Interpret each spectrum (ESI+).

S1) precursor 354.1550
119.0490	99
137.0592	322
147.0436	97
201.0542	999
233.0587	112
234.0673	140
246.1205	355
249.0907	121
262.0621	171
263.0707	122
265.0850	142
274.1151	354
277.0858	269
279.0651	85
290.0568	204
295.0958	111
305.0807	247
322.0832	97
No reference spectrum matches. No confident formula. By mass alone: 137.0592 C8H9O2+. Eluted at 10.3 min.

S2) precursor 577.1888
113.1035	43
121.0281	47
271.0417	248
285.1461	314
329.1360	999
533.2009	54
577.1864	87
C26H34NaO13+; most likely C26H34O13 as [M+Na]+. No structure assigned. Eluted at 11.2 min.

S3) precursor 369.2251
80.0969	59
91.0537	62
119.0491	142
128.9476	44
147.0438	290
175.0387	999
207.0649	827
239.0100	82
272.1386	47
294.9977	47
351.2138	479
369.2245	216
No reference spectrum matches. No confident formula. Mass differences fit H2O to 351.2138. By mass alone: 91.0537 C7H7+. Eluted at 10.6 min.

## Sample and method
Source: Sorghum bicolor
Instrument: Orbitrap Fusion
Method: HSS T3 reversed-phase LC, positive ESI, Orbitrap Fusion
Strain: accession PI56
Material: root
Study: Sorghum Root Metabolomics
MassIVE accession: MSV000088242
